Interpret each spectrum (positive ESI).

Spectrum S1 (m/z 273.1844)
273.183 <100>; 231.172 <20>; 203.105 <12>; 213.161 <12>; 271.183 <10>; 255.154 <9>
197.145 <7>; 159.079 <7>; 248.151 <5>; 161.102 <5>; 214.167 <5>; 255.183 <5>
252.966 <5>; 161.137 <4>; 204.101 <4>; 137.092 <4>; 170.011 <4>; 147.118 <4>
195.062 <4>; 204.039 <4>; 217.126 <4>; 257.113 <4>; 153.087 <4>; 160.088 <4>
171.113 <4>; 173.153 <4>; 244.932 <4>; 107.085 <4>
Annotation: Tentative composition C18H25O2+. Retention 210 s.

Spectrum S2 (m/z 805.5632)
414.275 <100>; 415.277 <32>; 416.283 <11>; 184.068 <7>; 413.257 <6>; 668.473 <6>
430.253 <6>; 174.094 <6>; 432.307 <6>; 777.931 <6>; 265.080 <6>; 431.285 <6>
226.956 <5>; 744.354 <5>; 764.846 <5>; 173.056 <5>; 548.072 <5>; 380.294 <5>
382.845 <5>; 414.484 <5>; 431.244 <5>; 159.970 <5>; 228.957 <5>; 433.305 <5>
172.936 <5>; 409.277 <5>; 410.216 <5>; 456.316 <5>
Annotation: Tentative composition C46H79NO8P+. What was isolated is the M+1 isotope of that ion. Retention 541 s.

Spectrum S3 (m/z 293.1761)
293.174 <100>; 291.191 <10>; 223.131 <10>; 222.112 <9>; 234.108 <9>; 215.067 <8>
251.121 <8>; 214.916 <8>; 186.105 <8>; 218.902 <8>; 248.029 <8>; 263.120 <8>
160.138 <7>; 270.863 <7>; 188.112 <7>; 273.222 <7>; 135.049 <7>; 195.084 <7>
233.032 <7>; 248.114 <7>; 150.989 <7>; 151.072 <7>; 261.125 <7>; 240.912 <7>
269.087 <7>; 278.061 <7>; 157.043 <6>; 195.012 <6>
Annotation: Tentative composition C17H25O4+. This scan alone may not settle the call. Retention 182 s.

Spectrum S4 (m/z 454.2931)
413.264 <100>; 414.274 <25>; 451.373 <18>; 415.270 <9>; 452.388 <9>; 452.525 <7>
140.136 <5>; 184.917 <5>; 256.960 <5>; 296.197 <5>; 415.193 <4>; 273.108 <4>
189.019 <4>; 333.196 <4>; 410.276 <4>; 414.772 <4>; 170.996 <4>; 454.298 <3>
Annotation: Tentative composition C21H45NO7P+. Retention 618 s.
Assigned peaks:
m/z 296.197 C13H31NO4P+ (C8H14O3 lost)
m/z 413.264 C19H42O7P+ (C2H3N lost)

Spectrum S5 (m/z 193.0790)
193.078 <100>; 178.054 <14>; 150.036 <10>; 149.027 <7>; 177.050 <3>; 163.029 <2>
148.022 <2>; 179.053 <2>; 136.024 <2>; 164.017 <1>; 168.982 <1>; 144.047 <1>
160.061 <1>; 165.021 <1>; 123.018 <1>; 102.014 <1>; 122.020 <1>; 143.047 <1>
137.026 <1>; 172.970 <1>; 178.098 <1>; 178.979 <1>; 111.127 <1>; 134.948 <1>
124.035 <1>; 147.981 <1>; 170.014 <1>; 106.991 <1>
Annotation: Tentative composition C10H13N2S+. Retention 197 s.
Assigned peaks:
m/z 148.022 C8H6NS+ (C2H7N lost)
m/z 150.036 C8H8NS+ (C2H5N lost)
m/z 177.050 C9H9N2S+ (CH4 lost)
m/z 193.078 C10H13N2S+ precursor

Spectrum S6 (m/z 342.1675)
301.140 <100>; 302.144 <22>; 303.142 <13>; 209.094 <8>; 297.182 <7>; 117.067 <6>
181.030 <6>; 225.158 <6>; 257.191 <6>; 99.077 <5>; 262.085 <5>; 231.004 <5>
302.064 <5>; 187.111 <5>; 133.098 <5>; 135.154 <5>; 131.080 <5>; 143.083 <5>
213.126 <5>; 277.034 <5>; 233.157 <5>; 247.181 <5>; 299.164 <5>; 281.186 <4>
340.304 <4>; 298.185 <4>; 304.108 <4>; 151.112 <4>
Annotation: Tentative composition C20H24NO4+. This scan alone may not settle the call. Retention 397 s.
Assigned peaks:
m/z 151.112 C10H15O+ (C10H9NO3 lost)
m/z 187.111 C13H15O+ (C7H9NO3 lost)
m/z 209.094 C15H13O+ (C5H11NO3 lost)
m/z 213.126 C15H17O+ (C5H7NO3 lost)
m/z 262.085 C17H12NO2+ (C3H12O2 lost)
m/z 299.164 C19H23O3+ (HNCO lost)
m/z 301.140 C18H21O4+ (C2H3N lost)

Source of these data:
Source: Cyanobacteria
Instrument: maXis
Preparation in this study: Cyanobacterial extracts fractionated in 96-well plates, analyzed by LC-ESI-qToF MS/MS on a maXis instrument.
Method: LC-ESI-qToF MS/MS, maXis
Title: Cyanobacteria
MassIVE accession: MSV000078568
